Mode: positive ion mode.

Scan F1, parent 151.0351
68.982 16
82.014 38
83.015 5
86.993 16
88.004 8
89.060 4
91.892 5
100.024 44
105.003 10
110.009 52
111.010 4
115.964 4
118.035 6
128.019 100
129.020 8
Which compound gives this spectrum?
Reads as magnesium adduct ion (MgC5H7N2O2+). Confidence 0.79. Retention 5.7 min.

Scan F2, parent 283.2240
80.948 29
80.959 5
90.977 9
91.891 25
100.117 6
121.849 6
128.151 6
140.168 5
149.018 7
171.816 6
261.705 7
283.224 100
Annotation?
Ion formula probably C15H32NaO3+. This ion alone may not settle the call. Retention 5.7 min.

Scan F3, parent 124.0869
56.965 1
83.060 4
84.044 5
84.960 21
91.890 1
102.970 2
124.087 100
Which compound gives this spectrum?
Ion formula C6H10N3+; adduct and structure open. A better scan would help confirm this. Retention 5.8 min.

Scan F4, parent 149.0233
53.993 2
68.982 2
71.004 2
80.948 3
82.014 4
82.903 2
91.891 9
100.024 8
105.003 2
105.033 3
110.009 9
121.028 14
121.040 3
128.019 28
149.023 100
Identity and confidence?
Ion formula C8H5O3+; adduct and structure open. A better scan would help confirm this. Retention 5.8 min.

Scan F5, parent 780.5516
58.961 4
83.088 5
86.097 30 C5H12N+
86.099 5
88.946 6
134.837 5
146.982 28 C2H5NaO4P+
156.893 6
184.073 100
266.322 7
303.076 6
446.141 6
562.187 7
635.798 7
771.148 6
Annotation?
Ion formula probably C42H80NNaO8P+. Class: Glycerophospholipids. A better scan would help confirm this. Confidence 0.87. Retention 5.8 min.

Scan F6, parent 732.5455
87.044 9 C4H7O2+
89.060 100 C4H9O2+
104.107 10
131.071 4 C6H11O3+
133.086 55 C6H13O3+
134.089 5
177.112 8 C8H17O4+
184.073 12 C9H12O4+•
503.324 4
661.712 4
726.410 5
Best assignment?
[M+NH4]+ of C36H74O13; a weak lead is CCCCCCCCCCCCOCCOCCOCCOCCOCCOCCOCCOCCOCCOCCOCCOCCO or something close to it. Class: Organooxygen compounds. Confidence 0.57. Retention 5.8 min.
Chance of each structure for C36H74O13 [M+NH4]+: CCCCCCCCCCCCOCCOCCOCCOCCOCCOCCOCCOCCOCCOCCOCCOCCO 0.57 | CCCCCCCCCCCCC(O)COCCOCCOCCOCCOCCOCCOCCOCCOCCOCCOCCO 0.03 | something else 0.40

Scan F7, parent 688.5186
87.044 8 C4H7O2+
89.060 100 C4H9O2+
90.063 4
91.891 4
133.086 54 C6H13O3+
177.112 14 C8H17O4+
Which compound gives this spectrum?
Likely formula C34H70O12 ([M+NH4]+, ion C34H74NO12+). Class: Organooxygen compounds. Confidence 0.87. Retention 5.8 min.
Chance of each structure for C34H70O12 [M+NH4]+: CCCCCCCCCCCCOCCOCCOCCOCCOCCOCCOCCOCCOCCOCCOCCO 0.36 | CCCCCCCCCCC(C)OCCOCCOCCOCCOCCOCCOCCOCCOCCOCCOCCO (in silico) 0.04 | something else 0.60

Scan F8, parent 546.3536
86.096 15 C5H12N+
104.107 100 C5H14NO+
105.110 5
146.982 14 C2H5NaO4P+
341.304 5 C21H41O3+
487.279 14 C23H45NaO7P+ (loss of C3H9N)
488.282 5
Best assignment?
Likely formula C26H54NO7P ([M+Na]+, ion C26H54NNaO7P+). Class: Glycerophospholipids. Confidence 0.99. Retention 5.8 min.

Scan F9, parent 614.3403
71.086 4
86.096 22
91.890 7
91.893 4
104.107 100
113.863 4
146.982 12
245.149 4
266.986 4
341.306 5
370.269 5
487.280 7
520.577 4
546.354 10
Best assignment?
Small ions: 104.107 C5H14NO+, 86.096 C5H12N+. Retention 5.8 min.

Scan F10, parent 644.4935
87.044 8 C4H7O2+
89.060 100 C4H9O2+
133.086 63 C6H13O3+
177.112 14 C8H17O4+
Best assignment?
Likely formula C32H66O11 ([M+NH4]+, ion C32H70NO11+). Class: Organooxygen compounds. Confidence 0.89. Retention 5.8 min.
Chance of each structure for C32H66O11 [M+NH4]+: CCCCCCCCCCCCOCCOCCOCCOCCOCCOCCOCCOCCOCCOCCO 0.37 | CC(C)CC(C)CC(CC(C)C)OCCOCCOCCOCCOCCOCCOCCOCCOCCOCCO 0.06 | CCCCCCCCCCC(C)OCCOCCOCCOCCOCCOCCOCCOCCOCCOCCO (in silico) 0.04 | something else 0.53

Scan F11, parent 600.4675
87.044 6 C4H7O2+
89.060 100 C4H9O2+
90.063 5
133.086 55 C6H13O3+
177.112 13 C8H17O4+
313.154 11
314.158 7
415.253 7 C18H39O10+
Identity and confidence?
Likely Polidocanol, CCCCCCCCCCCCOCCOCCOCCOCCOCCOCCOCCOCCOCCO or a close isomer (C30H62O10, [M+NH4]+). Class: Organooxygen compounds. Confidence 0.86. Retention 5.8 min.
Chance of each structure for C30H62O10 [M+NH4]+: Polidocanol, CCCCCCCCCCCCOCCOCCOCCOCCOCCOCCOCCOCCOCCO 0.86 | something else 0.14

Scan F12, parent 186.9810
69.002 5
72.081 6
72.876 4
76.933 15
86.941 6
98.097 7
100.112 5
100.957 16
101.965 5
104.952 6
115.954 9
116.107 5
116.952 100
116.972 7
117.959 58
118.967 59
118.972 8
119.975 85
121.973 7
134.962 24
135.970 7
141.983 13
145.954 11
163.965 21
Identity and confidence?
Likely inorganic or metal-containing ion. Confidence 0.80. Retention 5.8 min.

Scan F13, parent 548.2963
56.903 7
57.070 19 C4H9+
61.007 6
67.054 8 C5H7+
71.086 20 C5H11+
77.029 7
81.070 11 C6H9+
83.086 8 C6H11+
85.101 8 C6H13+
90.977 12
91.890 13
91.892 10
95.086 13 C7H11+
97.874 7
104.107 13 C5H14NO+
110.021 17 C3H5NNaO2+
115.083 7
120.966 58
150.952 8
176.992 28 C3H7NaO5P+
195.003 26 C3H9NaO6P+
207.998 100 C3H8NNaO6P+
213.178 9
282.090 9
341.305 58 C21H41O3+
342.308 18
368.918 9
384.181 7
431.087 9
431.706 9
443.253 25 C21H41NaO6P+
444.257 10
452.093 8
461.264 63 C21H43NaO7P+ (loss of C3H5NO2)
462.268 10
548.296 17 C24H48NNaO9P+ (precursor)
Identity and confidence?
Tentatively the lipid LPS 18:0 (C24H48NO9P, [M+Na]+). Confidence 0.64. Retention 5.9 min.

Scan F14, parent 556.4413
87.044 5 C4H7O2+
89.060 100 C4H9O2+
133.086 60 C6H13O3+
177.112 14 C8H17O4+
371.227 11 C16H35O9+
Best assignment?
Likely Octaethylene glycol monododecyl ether, CCCCCCCCCCCCOCCOCCOCCOCCOCCOCCOCCOCCO or a close isomer (C28H58O9, [M+NH4]+). Class: Organooxygen compounds. Confidence 0.74. Retention 5.9 min.
Chance of each structure for C28H58O9 [M+NH4]+: Octaethylene glycol monododecyl ether, CCCCCCCCCCCCOCCOCCOCCOCCOCCOCCOCCOCCO 0.74 | something else 0.26

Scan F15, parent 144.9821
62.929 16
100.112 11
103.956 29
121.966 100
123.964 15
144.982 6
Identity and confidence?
Likely inorganic or metal-containing ion. Confidence 0.80. Retention 5.9 min.

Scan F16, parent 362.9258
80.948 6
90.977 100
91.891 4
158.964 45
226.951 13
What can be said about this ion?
Likely inorganic or metal-containing ion. Confidence 0.80. Retention 5.9 min.

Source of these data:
Species: Mus sp.
MS platform: Q Exactive
Run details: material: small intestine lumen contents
Title: Mice GI lumen contents
Keywords: Metabolomics, Mice, Mice GI contents
Repository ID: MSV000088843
